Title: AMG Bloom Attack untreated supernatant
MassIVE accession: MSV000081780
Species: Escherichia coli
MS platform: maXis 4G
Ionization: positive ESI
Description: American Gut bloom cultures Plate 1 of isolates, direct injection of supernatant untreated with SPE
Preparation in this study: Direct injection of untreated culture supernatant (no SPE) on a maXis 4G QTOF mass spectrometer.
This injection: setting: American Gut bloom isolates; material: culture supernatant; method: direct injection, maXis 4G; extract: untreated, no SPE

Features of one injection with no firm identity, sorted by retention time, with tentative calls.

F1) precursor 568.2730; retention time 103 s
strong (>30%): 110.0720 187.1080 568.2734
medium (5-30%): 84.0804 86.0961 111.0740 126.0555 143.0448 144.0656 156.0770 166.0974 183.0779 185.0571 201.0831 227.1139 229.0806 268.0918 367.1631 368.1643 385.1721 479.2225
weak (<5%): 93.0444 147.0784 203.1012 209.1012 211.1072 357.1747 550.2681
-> Small ions: 144.0656 C6H10NO3+, 126.0555 C6H8NO2+, 86.0961 C5H12N+. Possible markers: 86.0961 (leucine or isoleucine immonium).

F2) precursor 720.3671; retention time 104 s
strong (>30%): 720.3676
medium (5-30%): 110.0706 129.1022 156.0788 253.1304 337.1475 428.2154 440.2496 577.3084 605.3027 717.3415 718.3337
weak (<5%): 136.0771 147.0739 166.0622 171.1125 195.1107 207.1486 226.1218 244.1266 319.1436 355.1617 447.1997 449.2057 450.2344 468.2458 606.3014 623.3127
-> Small ions: 110.0706 C5H8N3+. Possible markers: 110.0706 (histidine immonium).

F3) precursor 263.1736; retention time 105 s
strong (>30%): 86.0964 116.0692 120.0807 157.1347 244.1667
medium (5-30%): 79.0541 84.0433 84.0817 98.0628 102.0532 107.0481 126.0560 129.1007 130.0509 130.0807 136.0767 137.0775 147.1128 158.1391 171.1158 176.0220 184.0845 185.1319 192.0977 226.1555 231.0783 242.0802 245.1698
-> Small ions: 157.1347 C8H17N2O+, 120.0807 C8H10N+, 86.0964 C5H12N+. Possible markers: 120.0807 (phenylalanine immonium), 86.0964 (leucine or isoleucine immonium).

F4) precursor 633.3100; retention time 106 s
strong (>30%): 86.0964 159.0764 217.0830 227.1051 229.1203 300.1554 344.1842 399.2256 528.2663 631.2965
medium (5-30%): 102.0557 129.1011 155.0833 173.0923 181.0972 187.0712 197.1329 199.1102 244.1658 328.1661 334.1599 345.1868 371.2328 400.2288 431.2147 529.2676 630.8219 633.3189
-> Peaks explained: 528.2663 C23H38N5O9+, 300.1554 C13H22N3O5+, 86.0964 C5H12N+. Tentative composition C26H45N6O12+.

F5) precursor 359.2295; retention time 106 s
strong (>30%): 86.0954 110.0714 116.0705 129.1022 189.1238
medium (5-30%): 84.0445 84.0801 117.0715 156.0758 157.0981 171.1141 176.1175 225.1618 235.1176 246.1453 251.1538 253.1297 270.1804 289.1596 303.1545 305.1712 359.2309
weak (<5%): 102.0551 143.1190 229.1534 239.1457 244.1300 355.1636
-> C16H31N4O5+; most likely C16H30N4O5 as [M+H]+. No structure assigned. Likely class: Polypeptides. This scan alone may not settle the call.

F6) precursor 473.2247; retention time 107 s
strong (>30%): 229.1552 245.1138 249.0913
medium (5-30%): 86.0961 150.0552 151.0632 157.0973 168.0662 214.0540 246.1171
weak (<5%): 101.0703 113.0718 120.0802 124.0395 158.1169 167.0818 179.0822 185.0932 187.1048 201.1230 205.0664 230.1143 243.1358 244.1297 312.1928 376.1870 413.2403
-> Small ions: 168.0662 C8H10NO3+, 86.0961 C5H12N+.

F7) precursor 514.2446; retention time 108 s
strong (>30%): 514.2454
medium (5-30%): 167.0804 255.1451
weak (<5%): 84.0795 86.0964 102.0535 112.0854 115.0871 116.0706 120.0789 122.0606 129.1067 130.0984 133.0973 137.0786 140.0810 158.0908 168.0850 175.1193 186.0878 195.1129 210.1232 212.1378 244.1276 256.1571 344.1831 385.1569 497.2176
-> C21H36N7O6S+; most likely C21H35N7O6S as [M+H]+. No structure assigned. This scan alone may not settle the call.

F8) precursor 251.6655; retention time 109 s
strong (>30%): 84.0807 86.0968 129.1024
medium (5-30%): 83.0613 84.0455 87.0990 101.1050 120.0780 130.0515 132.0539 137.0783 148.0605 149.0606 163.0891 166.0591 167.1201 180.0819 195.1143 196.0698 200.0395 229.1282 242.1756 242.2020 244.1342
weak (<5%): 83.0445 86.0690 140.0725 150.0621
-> No confident match or formula.

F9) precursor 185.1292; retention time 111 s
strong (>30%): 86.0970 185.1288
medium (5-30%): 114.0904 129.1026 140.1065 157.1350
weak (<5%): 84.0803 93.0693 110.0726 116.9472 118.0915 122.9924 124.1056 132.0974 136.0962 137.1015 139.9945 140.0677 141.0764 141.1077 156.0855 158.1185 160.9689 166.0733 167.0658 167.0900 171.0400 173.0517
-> Assigned ions: 140.1065 C8H14NO+, 129.1026 C6H13N2O+, 86.0970 C5H12N+. C9H17N2O2+; most likely C9H16N2O2 as [M+H]+. No structure assigned. Likely class: Carboxylic acids and derivatives.

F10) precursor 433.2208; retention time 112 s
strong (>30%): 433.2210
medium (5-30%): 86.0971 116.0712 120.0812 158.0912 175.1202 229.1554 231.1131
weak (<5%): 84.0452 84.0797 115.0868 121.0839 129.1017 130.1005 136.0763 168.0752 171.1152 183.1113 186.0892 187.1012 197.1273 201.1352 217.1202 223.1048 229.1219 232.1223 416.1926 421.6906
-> Fragments: 231.1131 C13H15N2O2+, 229.1554 C11H21N2O3+, 229.1219 C15H17O2+, 120.0812 C8H10N+, 116.0712 C5H10NO2+, 86.0971 C5H12N+. C20H29N6O5+; most likely C20H28N6O5 as [M+H]+. No structure assigned.
Candidates, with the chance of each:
PyroGlu-Phe-Arg, NC(N)=NCCCC(NC(=O)C(Cc1ccccc1)NC(=O)C1CCC(=O)N1)C(=O)O as [M+H]+ 0.50
Glu-Phe-Arg, NC(N)=NCCCC(NC(=O)C(Cc1ccccc1)NC(=O)C(N)CCC(=O)O)C(=O)O as [M+H-H2O]+ 0.07
other 0.43

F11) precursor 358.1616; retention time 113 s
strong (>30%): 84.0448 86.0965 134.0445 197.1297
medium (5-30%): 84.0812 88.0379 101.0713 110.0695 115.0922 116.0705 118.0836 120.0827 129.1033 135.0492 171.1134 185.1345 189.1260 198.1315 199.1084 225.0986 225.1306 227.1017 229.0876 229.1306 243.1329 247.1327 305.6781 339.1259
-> Main product ions: 197.1297 C10H17N2O2+, 134.0445 C4H8NO4+, 86.0965 C5H12N+. C15H24N3O7+; most likely C15H23N3O7 as [M+H]+. No structure assigned.

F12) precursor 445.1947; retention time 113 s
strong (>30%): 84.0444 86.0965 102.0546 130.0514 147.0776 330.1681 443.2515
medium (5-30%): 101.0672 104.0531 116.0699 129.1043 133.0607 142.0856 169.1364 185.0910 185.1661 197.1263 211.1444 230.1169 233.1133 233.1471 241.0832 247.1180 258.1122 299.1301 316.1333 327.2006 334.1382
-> Small ions: 102.0546 C4H8NO2+, 86.0965 C5H12N+, 84.0444 C4H6NO+. Possible markers: 86.0965 (leucine or isoleucine immonium), 84.0444 (glutamate or glutamine fragment).

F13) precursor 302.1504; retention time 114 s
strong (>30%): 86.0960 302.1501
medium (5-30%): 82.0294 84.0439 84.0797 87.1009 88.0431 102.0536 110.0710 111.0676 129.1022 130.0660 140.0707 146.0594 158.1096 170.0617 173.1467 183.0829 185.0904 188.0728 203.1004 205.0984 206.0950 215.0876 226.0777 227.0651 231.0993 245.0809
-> Fragments: 205.0984 C11H13N2O2+, 146.0594 C9H8NO+, 86.0960 C5H12N+, 84.0439 C4H6NO+. C16H20N3O3+; most likely C16H19N3O3 as [M+H]+. No structure assigned.

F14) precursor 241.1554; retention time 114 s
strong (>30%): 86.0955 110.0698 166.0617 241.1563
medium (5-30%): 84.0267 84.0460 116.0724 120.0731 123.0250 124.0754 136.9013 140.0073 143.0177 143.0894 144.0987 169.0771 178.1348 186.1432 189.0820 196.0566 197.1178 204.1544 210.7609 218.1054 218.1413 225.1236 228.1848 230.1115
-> Tentative composition C12H21N2O3+.

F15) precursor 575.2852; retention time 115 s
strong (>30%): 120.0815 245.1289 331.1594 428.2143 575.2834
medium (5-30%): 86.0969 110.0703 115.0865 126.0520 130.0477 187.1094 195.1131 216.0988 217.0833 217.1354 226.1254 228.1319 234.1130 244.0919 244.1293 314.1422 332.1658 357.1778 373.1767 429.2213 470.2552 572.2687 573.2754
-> Fragments: 428.2143 C18H30N5O7+, 357.1778 C15H25N4O6+, 245.1289 C14H17N2O2+, 195.1131 C10H15N2O2+, 120.0815 C8H10N+, 86.0969 C5H12N+. Likely NC(=O)CCC(NC(=O)C1CCCN1C(=O)C1CCCN1C(=O)C(N)Cc1ccccc1)C(=O)NC(CO)C(=O)O or a close isomer (C27H38N6O8, [M+H]+). Likely class: Polypeptides.
Candidates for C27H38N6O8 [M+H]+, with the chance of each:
NC(=O)CCC(NC(=O)C1CCCN1C(=O)C1CCCN1C(=O)C(N)Cc1ccccc1)C(=O)NC(CO)C(=O)O 0.71
other 0.29

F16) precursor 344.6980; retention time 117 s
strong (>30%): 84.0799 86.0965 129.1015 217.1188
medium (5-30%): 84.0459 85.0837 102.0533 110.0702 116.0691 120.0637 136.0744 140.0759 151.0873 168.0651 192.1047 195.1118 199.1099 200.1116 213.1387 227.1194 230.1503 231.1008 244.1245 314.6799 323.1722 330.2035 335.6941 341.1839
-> Small ions: 86.0965 C5H12N+, 84.0799 C5H10N+. Possible markers: 86.0965 (leucine or isoleucine immonium), 84.0799 (lysine or pipecolate immonium).

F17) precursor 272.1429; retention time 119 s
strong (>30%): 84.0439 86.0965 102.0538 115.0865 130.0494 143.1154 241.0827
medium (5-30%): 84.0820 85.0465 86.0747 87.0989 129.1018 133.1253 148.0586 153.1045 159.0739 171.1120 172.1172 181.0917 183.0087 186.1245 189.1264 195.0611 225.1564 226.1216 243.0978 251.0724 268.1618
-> Small ions: 115.0865 C5H11N2O+, 86.0965 C5H12N+, 84.0439 C4H6NO+. Possible markers: 86.0965 (leucine or isoleucine immonium), 84.0439 (glutamate or glutamine fragment).

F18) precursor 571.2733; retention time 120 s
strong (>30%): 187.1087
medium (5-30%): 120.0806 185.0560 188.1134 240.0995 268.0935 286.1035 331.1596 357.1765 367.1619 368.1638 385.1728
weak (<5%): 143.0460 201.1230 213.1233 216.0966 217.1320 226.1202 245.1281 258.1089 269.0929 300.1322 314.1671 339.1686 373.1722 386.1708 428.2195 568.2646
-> Main product ions: 385.1728 C16H25N4O7+, 286.1035 C11H16N3O6+, 268.0935 C11H14N3O5+, 187.1087 C8H15N2O3+. C24H39N6O10+; most likely C24H38N6O10 as [M+H]+. No structure assigned.

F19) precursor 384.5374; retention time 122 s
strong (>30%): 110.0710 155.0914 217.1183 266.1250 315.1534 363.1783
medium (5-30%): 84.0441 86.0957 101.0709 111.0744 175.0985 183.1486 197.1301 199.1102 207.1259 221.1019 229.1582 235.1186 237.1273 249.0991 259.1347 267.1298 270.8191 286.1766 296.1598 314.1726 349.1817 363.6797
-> Small ions: 110.0710 C5H8N3+, 86.0957 C5H12N+, 84.0441 C4H6NO+. Possible markers: 110.0710 (histidine immonium), 86.0957 (leucine or isoleucine immonium), 84.0441 (glutamate or glutamine fragment).
